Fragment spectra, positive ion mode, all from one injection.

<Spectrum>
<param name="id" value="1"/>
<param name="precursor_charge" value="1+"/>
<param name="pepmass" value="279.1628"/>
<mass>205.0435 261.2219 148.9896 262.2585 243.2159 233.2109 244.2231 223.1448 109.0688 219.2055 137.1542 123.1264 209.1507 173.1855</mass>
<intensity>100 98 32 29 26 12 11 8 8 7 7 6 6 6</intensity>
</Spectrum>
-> Ion formula probably C16H23O4+. This scan alone may not settle the call. Much of the strong signal is not assigned to this ion. RT 15.7 min.

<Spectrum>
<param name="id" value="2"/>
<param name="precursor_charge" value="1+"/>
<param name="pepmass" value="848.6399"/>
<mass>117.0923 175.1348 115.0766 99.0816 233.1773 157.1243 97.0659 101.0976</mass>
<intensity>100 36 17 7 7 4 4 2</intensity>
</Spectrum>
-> [M+NH4]+ of C42H86O15, probably CC(O)COC(C)COC(C)COC(C)COC(C)COC(C)COC(C)COC(C)COC(C)COC(C)COC(C)COC(C)COC(C)COC(C)CO. Confidence 0.78. RT 16.0 min.
Candidates for C42H86O15 [M+NH4]+, with the chance of each: CC(O)COC(C)COC(C)COC(C)COC(C)COC(C)COC(C)COC(C)COC(C)COC(C)COC(C)COC(C)COC(C)COC(C)CO, p=78%; not listed, p=22%
Peak formulas, by exact mass: 99.0816 C6H11O+; 115.0766 C6H11O2+; 117.0923 C6H13O2+; 157.1243 C9H17O2+; 175.1348 C9H19O3+; 233.1773 C12H25O4+

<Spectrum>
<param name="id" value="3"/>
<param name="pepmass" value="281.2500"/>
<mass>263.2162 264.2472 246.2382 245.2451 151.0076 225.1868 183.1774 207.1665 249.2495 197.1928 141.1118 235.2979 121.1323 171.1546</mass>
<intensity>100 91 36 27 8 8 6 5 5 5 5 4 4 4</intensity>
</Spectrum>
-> Ion formula probably C18H33O2+. RT 15.9 min.

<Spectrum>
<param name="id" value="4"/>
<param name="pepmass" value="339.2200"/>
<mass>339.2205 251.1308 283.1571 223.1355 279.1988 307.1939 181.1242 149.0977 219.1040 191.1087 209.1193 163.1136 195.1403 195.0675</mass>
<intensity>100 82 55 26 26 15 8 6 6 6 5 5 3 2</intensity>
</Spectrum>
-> Ion C19H31O5+, likely [M+H]+ of C19H30O5; structure open. Confidence 0.84. RT 16.3 min.
Peak formulas, by exact mass: 149.0977 C10H13O+; 163.1136 C11H15O+; 181.1242 C11H17O2+; 191.1087 C12H15O2+; 209.1193 C12H17O3+; 223.1355 C13H19O3+; 251.1308 C14H19O4+ (C5H12O lost); 279.1988 C17H27O3+ (C2H4O2 lost); 283.1571 C15H23O5+ (C4H8 lost); 307.1939 C18H27O4+ (CH4O lost); 339.2205 precursor

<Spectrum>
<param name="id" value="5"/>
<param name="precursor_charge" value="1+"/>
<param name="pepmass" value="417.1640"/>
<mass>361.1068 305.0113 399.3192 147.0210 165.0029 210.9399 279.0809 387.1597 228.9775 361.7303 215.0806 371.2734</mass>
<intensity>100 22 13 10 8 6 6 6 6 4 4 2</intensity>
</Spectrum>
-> The ion is C19H31O6P2+. This scan alone may not settle the call. Much of the strong signal is not assigned to this ion. RT 15.6 min.

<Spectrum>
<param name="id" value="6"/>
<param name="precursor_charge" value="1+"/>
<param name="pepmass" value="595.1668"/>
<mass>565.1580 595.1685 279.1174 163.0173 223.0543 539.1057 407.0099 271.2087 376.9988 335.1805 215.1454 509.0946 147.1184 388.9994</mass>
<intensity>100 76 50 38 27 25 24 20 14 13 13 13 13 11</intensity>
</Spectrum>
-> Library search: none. Tentative formulas, best first: C25H32NaO15+ (97% of fragment height). Mass differences fit CH2O to 565.1580, C4H8 to 539.1057. By mass alone: 147.1184 C11H15+. RT 18.8 min.

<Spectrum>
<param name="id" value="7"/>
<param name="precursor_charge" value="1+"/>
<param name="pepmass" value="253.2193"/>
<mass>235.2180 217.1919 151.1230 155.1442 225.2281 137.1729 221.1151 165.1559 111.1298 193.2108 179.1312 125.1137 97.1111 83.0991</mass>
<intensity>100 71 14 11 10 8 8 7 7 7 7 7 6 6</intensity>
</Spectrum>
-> The ion is C16H29O2+. This scan alone may not settle the call. Much of the strong signal is not assigned to this ion. RT 16.5 min.

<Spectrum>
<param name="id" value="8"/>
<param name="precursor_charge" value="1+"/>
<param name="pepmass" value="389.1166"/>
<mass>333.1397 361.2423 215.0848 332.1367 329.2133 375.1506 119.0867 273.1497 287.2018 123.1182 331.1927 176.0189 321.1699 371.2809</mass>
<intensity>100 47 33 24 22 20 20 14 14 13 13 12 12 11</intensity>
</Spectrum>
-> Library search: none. Formula: undetermined. By mass alone: 123.1182 C9H15+, 119.0867 C9H11+. RT 19.5 min.

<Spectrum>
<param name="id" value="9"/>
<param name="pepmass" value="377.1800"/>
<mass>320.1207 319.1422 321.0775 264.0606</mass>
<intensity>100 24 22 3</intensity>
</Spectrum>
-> Ion formula probably C22H22FN4O+. Confidence 0.56. RT 17.2 min.
Peak formulas, by exact mass: 319.1422 C21H18FNO+•; 320.1207 C19H15FN3O+ (C3H7N lost)

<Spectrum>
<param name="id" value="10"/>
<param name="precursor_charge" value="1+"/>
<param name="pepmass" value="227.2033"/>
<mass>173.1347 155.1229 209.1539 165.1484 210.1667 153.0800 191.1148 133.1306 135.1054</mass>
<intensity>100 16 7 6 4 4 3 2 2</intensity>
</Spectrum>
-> The ion is C14H27O2+. This scan alone may not settle the call. Much of the strong signal is not assigned to this ion. RT 16.6 min.

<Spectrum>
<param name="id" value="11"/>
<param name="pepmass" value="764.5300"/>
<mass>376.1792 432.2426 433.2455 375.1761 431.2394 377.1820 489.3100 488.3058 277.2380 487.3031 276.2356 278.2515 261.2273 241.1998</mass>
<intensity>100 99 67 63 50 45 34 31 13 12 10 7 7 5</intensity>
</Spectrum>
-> Ion formula probably C43H75NO8P+. RT 17.4 min.

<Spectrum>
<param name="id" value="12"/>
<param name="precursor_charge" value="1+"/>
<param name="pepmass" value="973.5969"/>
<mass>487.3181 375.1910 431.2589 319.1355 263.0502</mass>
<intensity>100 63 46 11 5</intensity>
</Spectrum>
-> Ion C58H87O8P2+, likely [2M+H]+ of C29H43O4P; structure open. This ion alone may not settle the call. Confidence 0.83. RT 17.0 min.

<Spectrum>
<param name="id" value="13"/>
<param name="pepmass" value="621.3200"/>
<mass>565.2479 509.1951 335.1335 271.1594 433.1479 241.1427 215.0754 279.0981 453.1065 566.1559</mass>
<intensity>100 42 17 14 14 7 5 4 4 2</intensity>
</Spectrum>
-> The ion is C33H51O7P2+. This scan alone may not settle the call. RT 17.7 min.

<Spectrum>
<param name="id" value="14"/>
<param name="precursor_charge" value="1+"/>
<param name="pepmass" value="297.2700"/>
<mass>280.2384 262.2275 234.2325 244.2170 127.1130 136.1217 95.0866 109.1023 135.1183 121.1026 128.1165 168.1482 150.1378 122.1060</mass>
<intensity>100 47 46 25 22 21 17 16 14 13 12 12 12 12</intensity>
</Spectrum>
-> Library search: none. Formula: undetermined. By mass alone: 95.0866 C7H11+. RT 16.6 min.

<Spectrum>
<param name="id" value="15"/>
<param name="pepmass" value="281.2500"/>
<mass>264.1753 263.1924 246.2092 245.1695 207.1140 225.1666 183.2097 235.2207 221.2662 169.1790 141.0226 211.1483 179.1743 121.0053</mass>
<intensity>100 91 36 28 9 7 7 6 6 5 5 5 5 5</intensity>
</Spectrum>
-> The ion is C18H33O2+. This scan alone may not settle the call. Much of the strong signal is not assigned to this ion. RT 15.9 min.

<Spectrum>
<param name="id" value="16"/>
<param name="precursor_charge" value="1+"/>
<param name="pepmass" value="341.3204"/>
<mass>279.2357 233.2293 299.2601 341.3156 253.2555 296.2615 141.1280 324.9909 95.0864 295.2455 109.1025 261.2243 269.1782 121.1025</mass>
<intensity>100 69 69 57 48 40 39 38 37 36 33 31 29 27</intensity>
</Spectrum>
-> Ion formula probably C20H41N2O2+. This scan alone may not settle the call. RT 15.9 min.

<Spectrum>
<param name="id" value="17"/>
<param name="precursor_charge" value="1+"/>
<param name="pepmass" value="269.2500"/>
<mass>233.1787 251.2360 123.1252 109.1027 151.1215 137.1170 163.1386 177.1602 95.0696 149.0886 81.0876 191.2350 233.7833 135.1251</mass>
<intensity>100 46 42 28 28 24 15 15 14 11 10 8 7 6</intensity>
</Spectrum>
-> Ion formula probably C17H33O2+. Much of the strong signal is not assigned to this ion. RT 16.8 min.

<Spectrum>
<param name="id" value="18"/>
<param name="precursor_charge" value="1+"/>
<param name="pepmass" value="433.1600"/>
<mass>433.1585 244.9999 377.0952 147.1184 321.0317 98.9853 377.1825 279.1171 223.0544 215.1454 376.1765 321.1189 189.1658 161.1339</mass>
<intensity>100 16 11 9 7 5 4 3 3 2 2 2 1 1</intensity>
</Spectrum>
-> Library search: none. Formula: undetermined. By mass alone: 161.1339 C12H17+, 147.1184 C11H15+. RT 19.4 min.

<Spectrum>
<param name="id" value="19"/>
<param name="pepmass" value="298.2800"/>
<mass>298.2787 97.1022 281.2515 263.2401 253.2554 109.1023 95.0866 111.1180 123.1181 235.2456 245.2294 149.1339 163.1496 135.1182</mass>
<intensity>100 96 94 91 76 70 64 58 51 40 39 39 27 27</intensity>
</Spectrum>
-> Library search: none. Formula: undetermined. By mass alone: 97.1022 C7H13+, 95.0866 C7H11+. RT 15.8 min.

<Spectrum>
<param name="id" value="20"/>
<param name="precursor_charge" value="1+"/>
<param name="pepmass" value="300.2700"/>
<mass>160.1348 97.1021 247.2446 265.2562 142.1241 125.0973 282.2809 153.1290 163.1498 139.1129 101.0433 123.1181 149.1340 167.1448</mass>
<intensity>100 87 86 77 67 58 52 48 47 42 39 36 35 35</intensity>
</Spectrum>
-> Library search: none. Formula: undetermined. By mass alone: 163.1498 C12H19+, 149.1340 C11H17+, 123.1181 C9H15+, 97.1021 C7H13+. RT 16.0 min.

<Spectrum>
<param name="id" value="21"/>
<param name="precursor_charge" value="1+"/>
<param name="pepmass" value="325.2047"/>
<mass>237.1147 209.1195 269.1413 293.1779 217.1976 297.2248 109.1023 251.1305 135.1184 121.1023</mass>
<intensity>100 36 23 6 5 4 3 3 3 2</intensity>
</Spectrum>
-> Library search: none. Tentative formulas, best first: C18H29O5+ (93% of fragment height). Assuming C18H29O5+: main product ions: 293.1779 C17H25O4+, 269.1413 C14H21O5+, 237.1147 C13H17O4+, 217.1976 C16H25+, 209.1195 C12H17O3+. Mass differences fit C4H8 to 269.1413. RT 16.4 min.

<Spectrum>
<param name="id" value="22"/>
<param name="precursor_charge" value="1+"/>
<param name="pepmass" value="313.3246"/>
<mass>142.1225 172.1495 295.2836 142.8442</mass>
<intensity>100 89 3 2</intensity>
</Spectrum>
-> The ion is C19H41N2O+. This scan alone may not settle the call. RT 17.6 min.

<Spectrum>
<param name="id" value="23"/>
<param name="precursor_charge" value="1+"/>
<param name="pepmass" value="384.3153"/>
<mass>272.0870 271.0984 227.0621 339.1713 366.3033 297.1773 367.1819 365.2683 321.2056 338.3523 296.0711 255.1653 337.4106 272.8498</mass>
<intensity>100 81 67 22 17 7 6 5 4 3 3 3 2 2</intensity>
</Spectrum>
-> Ion formula probably C22H42NO4+. This scan alone may not settle the call. Much of the strong signal is not assigned to this ion. RT 16.8 min.

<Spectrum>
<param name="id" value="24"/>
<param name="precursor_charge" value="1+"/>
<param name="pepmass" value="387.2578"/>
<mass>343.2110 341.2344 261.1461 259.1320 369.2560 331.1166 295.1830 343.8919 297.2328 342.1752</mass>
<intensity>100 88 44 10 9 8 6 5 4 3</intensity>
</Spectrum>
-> The ion is C24H35O4+. This scan alone may not settle the call. Much of the strong signal is not assigned to this ion. RT 15.7 min.

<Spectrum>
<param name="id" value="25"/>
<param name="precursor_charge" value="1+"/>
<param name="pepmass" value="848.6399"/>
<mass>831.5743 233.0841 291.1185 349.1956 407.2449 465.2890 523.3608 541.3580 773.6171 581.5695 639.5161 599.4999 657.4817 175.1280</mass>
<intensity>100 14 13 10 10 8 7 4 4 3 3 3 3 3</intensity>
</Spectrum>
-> The ion is C42H90NO15+. This scan alone may not settle the call. Much of the strong signal is not assigned to this ion. RT 16.0 min.

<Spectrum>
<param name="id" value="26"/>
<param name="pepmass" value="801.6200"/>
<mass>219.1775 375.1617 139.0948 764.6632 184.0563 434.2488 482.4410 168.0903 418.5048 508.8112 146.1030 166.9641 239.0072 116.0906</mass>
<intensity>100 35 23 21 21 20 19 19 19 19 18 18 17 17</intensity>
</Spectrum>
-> A weak lead: PC 36:3, C44H82NO8P, [M+NH4]+. Confidence 0.51. RT 17.6 min.
Peak formulas, by exact mass: 168.0903 C8H12N2O2+•; 219.1775 C15H23O+; 434.2488 C24H37NO4P+

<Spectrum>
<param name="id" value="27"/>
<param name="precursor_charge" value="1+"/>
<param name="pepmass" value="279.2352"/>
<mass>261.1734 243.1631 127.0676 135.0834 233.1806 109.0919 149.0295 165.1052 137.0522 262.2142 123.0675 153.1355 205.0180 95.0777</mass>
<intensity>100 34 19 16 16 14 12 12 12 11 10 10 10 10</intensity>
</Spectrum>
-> The ion is C18H31O2+. This scan alone may not settle the call. Much of the strong signal is not assigned to this ion. RT 16.7 min.

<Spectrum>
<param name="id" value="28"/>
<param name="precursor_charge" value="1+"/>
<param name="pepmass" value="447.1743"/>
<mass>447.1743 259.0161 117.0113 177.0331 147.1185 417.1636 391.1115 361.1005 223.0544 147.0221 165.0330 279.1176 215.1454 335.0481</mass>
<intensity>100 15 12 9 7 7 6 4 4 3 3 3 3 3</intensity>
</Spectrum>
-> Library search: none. Formula: undetermined. Mass differences fit CH2O to 417.1636, C4H8 to 391.1115. By mass alone: 147.1185 C11H15+. RT 17.1 min.

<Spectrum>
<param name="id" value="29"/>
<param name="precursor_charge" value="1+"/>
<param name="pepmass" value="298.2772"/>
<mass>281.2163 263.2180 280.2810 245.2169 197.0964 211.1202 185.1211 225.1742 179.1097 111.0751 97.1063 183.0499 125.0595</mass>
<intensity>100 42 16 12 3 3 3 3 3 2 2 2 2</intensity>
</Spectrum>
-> Ion formula probably C18H36NO2+. Much of the strong signal is not assigned to this ion. RT 18.9 min.

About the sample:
Organism or sample type: Mus musculus
Instrument: LTQ Orbitrap Velos
Preparation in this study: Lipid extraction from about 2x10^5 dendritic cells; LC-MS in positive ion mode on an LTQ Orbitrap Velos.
Run details: method: lipidomics, positive mode, LTQ Orbitrap Velos; treatment: mock inoculum; material: dendritic cells; time: 4 h
Study: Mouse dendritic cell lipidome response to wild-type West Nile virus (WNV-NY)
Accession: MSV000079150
